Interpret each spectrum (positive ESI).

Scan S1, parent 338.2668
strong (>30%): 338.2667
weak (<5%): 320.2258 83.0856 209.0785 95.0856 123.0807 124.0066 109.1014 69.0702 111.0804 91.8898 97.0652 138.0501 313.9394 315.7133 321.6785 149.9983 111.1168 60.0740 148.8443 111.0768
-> Ion formula probably C18H37NNaO3+. This ion alone may not settle the call. Observed at 4.7 min.

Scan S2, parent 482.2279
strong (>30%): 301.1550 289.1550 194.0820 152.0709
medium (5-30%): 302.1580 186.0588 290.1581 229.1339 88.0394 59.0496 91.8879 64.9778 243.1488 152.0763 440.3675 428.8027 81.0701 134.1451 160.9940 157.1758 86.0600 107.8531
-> Likely formula C26H31N3O6 ([M+H]+, ion C26H32N3O6+). Confidence 0.86. Observed at 4.8 min.
Peak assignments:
- 301.1550 = C17H21N2O3+
- 289.1550 = C16H21N2O3+
- 243.1488 = C15H19N2O+
- 229.1339 = C14H17N2O+
- 194.0820 = C10H12NO3+
- 152.0709 = C8H10NO2+
- 88.0394 = C3H6NO2+
- 86.0600 = C4H8NO+
- 81.0701 = C6H9+
- 59.0496 = C3H7O+

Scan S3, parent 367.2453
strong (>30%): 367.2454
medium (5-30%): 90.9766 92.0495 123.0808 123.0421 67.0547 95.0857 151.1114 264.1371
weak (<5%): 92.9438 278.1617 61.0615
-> Ion formula probably C19H36NaO5+. This ion alone may not settle the call. Observed at 4.8 min.

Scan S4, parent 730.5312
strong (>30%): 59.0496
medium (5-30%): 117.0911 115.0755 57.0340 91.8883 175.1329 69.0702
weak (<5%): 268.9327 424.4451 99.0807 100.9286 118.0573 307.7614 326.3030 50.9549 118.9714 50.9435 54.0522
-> Ion formula probably C36H76NO13+. Confidence 0.67. Observed at 5.1 min.
Ranked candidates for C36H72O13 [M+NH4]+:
- CC(O)COC(C)COC(C)COC(C)COC(C)COC(C)COC(C)COC(C)COC(C)COC(C)COC(C)COCC1CO1 (in silico): 12%
- not listed: 88%
Peak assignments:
- 175.1329 = C9H19O3+
- 117.0911 = C6H13O2+
- 115.0755 = C6H11O2+
- 99.0807 = C6H11O+
- 69.0702 = C5H9+
- 59.0496 = C3H7O+
- 57.0340 = C3H5O+

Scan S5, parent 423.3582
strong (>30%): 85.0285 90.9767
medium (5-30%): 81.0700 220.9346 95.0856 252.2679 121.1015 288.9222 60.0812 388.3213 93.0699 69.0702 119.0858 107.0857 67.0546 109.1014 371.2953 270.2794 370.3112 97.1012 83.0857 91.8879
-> Ion formula probably C25H47N2O3+. Confidence 0.90. Observed at 5.2 min.
Peak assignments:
- 388.3213 = C25H42NO2+ loss of H2O + NH3
- 370.3112 = C25H40NO+ loss of 2 H2O + NH3
- 270.2794 = C17H36NO+
- 252.2679 = C17H34N+
- 121.1015 = C9H13+
- 119.0858 = C9H11+
- 109.1014 = C8H13+
- 107.0857 = C8H11+
- 97.1012 = C7H13+
- 95.0856 = C7H11+
- 93.0699 = C7H9+
- 85.0285 = C4H5O2+
- 83.0857 = C6H11+
- 81.0700 = C6H9+
- 69.0702 = C5H9+
- 67.0546 = C5H7+
- 60.0812 = C3H10N+

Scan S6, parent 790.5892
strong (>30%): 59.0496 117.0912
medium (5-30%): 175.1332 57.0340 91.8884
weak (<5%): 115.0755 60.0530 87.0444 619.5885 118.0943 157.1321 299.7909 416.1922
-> Likely CC(O)COC(C)COC(C)COC(C)COC(C)COC(C)COC(C)COC(C)COC(C)COC(C)COC(C)COC(C)COC(C)CO (C39H80O14, [M+NH4]+). Confidence 0.76. Observed at 5.2 min.
Ranked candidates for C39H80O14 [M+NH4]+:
- CC(O)COC(C)COC(C)COC(C)COC(C)COC(C)COC(C)COC(C)COC(C)COC(C)COC(C)COC(C)COC(C)CO: 76%
- not listed: 24%
Peak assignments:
- 175.1332 = C9H19O3+
- 117.0912 = C6H13O2+
- 59.0496 = C3H7O+
- 57.0340 = C3H5O+

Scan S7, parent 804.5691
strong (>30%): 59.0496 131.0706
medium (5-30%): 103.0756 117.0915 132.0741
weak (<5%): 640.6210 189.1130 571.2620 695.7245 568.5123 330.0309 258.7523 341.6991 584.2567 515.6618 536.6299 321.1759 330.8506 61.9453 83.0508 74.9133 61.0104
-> Ion formula probably C39H82NO15+. Confidence 0.69. Observed at 5.2 min.
Ranked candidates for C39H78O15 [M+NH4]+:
- CC(O)COC(C)COC(C)COC(C)COC(C)COC(C)COC(C)COC(C)COC(C)COC(C)COC(C)COC(C)COC(C)C(=O)O (in silico): 11%
- CC(O)COC(C)COC(C)COC(C)COC(C)COC(C)COC(C)COC(C)COC(C)COC(C)COC(C)COC(C)COCCC(=O)O: 6%
- not listed: 83%
Peak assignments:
- 131.0706 = C6H11O3+
- 117.0915 = C6H13O2+
- 103.0756 = C5H11O2+
- 59.0496 = C3H7O+

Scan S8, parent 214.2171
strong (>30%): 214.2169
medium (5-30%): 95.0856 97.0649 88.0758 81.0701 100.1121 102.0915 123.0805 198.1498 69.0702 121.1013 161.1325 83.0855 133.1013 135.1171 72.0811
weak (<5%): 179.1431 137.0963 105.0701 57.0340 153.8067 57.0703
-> Ion formula probably C13H28NO+. This scan alone may not settle the call. Confidence 0.74. Observed at 5.4 min.
Ranked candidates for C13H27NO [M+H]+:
- Tridecanamide, CCCCCCCCCCCCC(N)=O: 12%
- not listed: 88%
Peak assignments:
- 214.2169 = C13H28NO+ (precursor)
- 102.0915 = C5H12NO+
- 100.1121 = C6H14N+
- 97.0649 = C6H9O+
- 95.0856 = C7H11+
- 88.0758 = C4H10NO+
- 83.0855 = C6H11+
- 81.0701 = C6H9+
- 72.0811 = C4H10N+
- 69.0702 = C5H9+
- 57.0703 = C4H9+
- 57.0340 = C3H5O+

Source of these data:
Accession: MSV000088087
